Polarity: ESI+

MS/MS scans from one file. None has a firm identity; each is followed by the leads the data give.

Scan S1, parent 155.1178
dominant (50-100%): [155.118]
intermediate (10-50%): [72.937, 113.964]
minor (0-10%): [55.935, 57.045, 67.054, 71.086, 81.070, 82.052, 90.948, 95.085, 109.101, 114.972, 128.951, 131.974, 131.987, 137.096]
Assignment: Tentative composition C8H15N2O+. The call may need more than this one scan.

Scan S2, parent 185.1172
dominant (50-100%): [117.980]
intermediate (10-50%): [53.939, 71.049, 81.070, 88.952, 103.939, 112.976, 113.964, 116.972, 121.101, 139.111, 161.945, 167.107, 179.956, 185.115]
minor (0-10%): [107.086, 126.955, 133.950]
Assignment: Tentative composition C10H17O3+. The call may need more than this one scan. Some main peaks are unassigned, so the spectrum may be mixed.

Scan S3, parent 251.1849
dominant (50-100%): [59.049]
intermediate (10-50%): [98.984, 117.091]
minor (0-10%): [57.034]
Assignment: Tentatively Tetrapropylene glycol, CC(O)COC(C)COC(C)COC(C)CO (C12H26O5, [M+H]+).
Possible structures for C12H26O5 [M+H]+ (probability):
- Tetrapropylene glycol, CC(O)COC(C)COC(C)COC(C)CO, p=0.53
- CC(O)COCC(C)OC(C)COCC(C)O, p=0.07
- 1-[2-[2-(2-hydroxypropoxy)propoxy]propoxy]propan-2-ol, CC(O)COCC(C)OCC(C)OCC(C)O, p=0.06
- 3-[3-[3-(3-hydroxypropoxy)propoxy]propoxy]propan-1-ol, OCCCOCCCOCCCOCCCO, p=0.04
- other, p=0.30
Peaks:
- 57.034 C3H5O+ (loss of C9H22O4)
- 59.049 C3H7O+ (loss of C9H20O4)
- 117.091 C6H13O2+ (loss of C6H14O3)

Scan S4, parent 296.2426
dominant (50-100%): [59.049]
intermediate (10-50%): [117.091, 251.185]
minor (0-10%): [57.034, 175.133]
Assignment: Likely formula C14H30O5 ([M+NH4]+, ion C14H34NO5+).
Possible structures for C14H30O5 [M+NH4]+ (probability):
- CCOCC(C)OCC(C)OCC(C)OCC(C)O, p=0.27
- 2-[2-[2-(2-ethoxypropoxy)propoxy]propoxy]propan-1-ol, CCOC(C)COC(C)COC(C)COC(C)CO, p=0.08
- CCOCCCOCCCOCCCOCCCO (in silico), p=0.03
- other, p=0.62
Peaks:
- 59.049 C3H7O+
- 117.091 C6H13O2+ (loss of C8H21NO3)
- 251.185 C12H27O5+ (loss of C2H7N)

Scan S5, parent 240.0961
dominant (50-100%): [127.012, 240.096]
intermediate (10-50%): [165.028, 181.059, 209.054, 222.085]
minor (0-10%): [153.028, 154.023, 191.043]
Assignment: Neutral losses: H2O to 222.085, CH5N to 209.054.

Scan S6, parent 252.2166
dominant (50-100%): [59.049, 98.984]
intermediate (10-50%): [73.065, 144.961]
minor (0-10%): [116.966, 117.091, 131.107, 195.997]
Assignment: No annotation.

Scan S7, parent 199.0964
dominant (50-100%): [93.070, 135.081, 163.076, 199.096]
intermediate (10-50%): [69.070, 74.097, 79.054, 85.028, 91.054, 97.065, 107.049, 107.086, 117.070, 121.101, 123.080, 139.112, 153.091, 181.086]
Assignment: Likely formula C10H14O4 ([M+H]+, ion C10H15O4+).
Peaks:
- 69.070 C5H9+ (loss of C5H6O4)
- 79.054 C6H7+ (loss of C4H8O4)
- 85.028 C4H5O2+ (loss of C6H10O2)
- 91.054 C7H7+ (loss of C3H8O4)
- 93.070 C7H9+ (loss of C3H6O4)
- 97.065 C6H9O+ (loss of C4H6O3)
- 107.049 C7H7O+ (loss of C3H8O3)
- 107.086 C8H11+ (loss of C2H4O4)
- 117.070 C9H9+ (loss of CH6O4)
- 121.101 C9H13+ (loss of CH2O4)
- 123.080 C8H11O+ (loss of C2H4O3)
- 135.081 C9H11O+ (loss of CH2O2 + H2O)
- 153.091 C9H13O2+ (loss of CH2O2)
- 163.076 C10H11O2+ (loss of 2 H2O)
- 181.086 C10H13O3+ (loss of H2O)
- 199.096 precursor

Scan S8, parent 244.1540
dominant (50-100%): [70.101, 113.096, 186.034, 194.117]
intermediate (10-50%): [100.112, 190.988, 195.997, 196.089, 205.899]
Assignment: Tentative composition C12H22NO4+. Some main peaks are unassigned, so the spectrum may be mixed.

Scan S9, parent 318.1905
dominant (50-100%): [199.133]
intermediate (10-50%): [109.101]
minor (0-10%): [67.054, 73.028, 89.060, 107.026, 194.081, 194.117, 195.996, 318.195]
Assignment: Ranked ion formulas (unconfirmed): C15H28NO6+ (score 0.81, explains 70%). Top candidate: [M+H]+ of C15H27NO6. Assuming C15H28NO6+: fragment formulas: 199.133 C11H19O3+, 109.101 C8H13+, 89.060 C4H9O2+, 73.028 C3H5O2+, 67.054 C5H7+.

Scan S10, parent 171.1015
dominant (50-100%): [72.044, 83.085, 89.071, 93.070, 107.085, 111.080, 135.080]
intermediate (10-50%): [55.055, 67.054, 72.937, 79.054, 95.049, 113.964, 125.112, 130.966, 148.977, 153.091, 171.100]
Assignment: Likely formula C9H14O3 ([M+H]+, ion C9H15O3+).
Possible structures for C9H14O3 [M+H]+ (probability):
- 5-(4-oxopentyl)oxolan-2-one, CC(=O)CCCC1CCC(=O)O1, p=0.18
- 6-(3-oxobutyl)oxan-2-one, CC(=O)CCC1CCCC(=O)O1, p=0.04
- other, p=0.78
Peaks:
- 55.055 C4H7+ (loss of C5H8O3)
- 67.054 C5H7+ (loss of C4H8O3)
- 79.054 C6H7+ (loss of C3H8O3)
- 83.085 C6H11+ (loss of C3H4O3)
- 93.070 C7H9+ (loss of C2H6O3)
- 95.049 C6H7O+ (loss of C3H8O2)
- 107.085 C8H11+ (loss of CH2O2 + H2O)
- 111.080 C7H11O+ (loss of C2H4O2)
- 135.080 C9H11O+ (loss of 2 H2O)
- 153.091 C9H13O2+ (loss of H2O)
- 171.100 precursor

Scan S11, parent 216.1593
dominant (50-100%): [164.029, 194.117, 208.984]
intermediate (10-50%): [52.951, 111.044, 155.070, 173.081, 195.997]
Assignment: Tentative composition C11H22NO3+. Some main peaks are unassigned, so the spectrum may be mixed.

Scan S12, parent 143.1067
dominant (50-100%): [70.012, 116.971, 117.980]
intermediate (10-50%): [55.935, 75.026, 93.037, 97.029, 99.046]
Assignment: Tentative composition C8H15O2+. Some main peaks are unassigned, so the spectrum may be mixed.

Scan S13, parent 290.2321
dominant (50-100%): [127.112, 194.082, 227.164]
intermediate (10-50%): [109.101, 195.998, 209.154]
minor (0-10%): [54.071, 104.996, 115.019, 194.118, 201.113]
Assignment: Tentative composition C15H32NO4+.
Peaks:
- 109.101 C8H13+ (loss of C7H19NO4)
- 127.112 C8H15O+ (loss of C7H17NO3)
- 209.154 C13H21O2+ (loss of C2H11NO2)
- 227.164 C13H23O3+ (loss of C2H9NO)

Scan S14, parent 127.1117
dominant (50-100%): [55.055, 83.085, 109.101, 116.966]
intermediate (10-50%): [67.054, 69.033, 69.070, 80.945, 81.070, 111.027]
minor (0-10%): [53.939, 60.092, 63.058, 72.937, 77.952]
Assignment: Ion formula C8H15O+; adduct and structure open.
Possible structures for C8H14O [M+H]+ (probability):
- 4-methylhept-5-enal, CC=CC(C)CCC=O, p=0.18
- 3,5-dimethylcyclohexanone, CC1CC(=O)CC(C)C1, p=0.08
- 5-Octenal, CCC=CCCCC=O, p=0.06
- other, p=0.68
Peaks:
- 55.055 C4H7+ (loss of C4H8O)
- 67.054 C5H7+ (loss of C3H8O)
- 69.033 C4H5O+ (loss of C4H10)
- 69.070 C5H9+ (loss of C3H6O)
- 81.070 C6H9+ (loss of C2H6O)
- 83.085 C6H11+ (loss of C2H4O)
- 109.101 C8H13+ (loss of H2O)

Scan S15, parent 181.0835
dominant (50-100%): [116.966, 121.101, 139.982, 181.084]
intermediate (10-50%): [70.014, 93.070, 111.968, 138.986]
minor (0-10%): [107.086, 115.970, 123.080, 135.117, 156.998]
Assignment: Tentative composition C8H14NaO3+. The call may need more than this one scan. Some main peaks are unassigned, so the spectrum may be mixed.

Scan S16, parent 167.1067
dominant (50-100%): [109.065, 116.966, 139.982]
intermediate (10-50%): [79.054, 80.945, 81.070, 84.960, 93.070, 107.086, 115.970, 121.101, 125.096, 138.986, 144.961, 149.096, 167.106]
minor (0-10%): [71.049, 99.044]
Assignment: Likely formula C10H14O2 ([M+H]+, ion C10H15O2+).
Peaks:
- 71.049 C4H7O+ (loss of C6H8O)
- 79.054 C6H7+ (loss of C4H8O2)
- 81.070 C6H9+ (loss of C4H6O2)
- 93.070 C7H9+ (loss of C3H6O2)
- 99.044 C5H7O2+ (loss of C5H8)
- 107.086 C8H11+ (loss of C2H4O2)
- 109.065 C7H9O+ (loss of C3H6O)
- 121.101 C9H13+ (loss of CH2O2)
- 125.096 C8H13O+ (loss of C2H2O)
- 149.096 C10H13O+ (loss of H2O)
- 167.106 precursor

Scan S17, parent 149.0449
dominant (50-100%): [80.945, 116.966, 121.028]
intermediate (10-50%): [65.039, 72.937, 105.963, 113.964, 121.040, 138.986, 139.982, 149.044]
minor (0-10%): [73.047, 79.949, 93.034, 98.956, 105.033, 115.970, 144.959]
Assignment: Not annotated.

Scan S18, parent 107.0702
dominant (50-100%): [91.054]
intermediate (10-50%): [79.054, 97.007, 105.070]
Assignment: Tentative composition C4H11O3+. The call may need more than this one scan. Some main peaks are unassigned, so the spectrum may be mixed.

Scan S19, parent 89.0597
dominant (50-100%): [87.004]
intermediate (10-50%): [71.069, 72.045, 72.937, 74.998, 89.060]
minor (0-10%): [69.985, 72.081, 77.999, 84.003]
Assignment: Tentative composition C4H9O2+. The call may need more than this one scan. Some main peaks are unassigned, so the spectrum may be mixed.

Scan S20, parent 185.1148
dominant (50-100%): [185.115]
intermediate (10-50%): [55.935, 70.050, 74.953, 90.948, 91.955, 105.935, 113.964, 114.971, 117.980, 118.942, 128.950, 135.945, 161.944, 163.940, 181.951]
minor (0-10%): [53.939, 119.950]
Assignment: Likely inorganic or metal-containing ion.

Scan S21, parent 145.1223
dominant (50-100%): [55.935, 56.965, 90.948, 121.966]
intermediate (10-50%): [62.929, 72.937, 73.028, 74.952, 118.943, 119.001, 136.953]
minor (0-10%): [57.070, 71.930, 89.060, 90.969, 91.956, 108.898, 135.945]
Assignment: Tentative composition C8H17O2+. Some main peaks are unassigned, so the spectrum may be mixed.

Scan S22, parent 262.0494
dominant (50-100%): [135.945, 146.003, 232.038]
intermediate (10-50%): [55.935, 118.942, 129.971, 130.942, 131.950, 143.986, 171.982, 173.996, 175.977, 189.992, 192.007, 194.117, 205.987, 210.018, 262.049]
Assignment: Likely inorganic or metal-containing ion.

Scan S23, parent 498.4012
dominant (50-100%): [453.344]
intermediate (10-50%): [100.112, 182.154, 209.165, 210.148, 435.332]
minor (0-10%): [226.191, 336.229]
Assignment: Neutral losses: C2H7N to 453.344. Fragments with one fitting formula: 100.112 C6H14N+.

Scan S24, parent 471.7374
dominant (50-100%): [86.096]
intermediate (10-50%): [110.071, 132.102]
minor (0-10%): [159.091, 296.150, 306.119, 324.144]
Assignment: Fragments with one fitting formula: 159.091 C10H11N2+, 132.102 C6H14NO2+, 110.071 C5H8N3+, 86.096 C5H12N+.

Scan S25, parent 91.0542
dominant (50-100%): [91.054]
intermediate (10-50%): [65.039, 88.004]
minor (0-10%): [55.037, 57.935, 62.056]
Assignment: Tentative composition C7H7+.
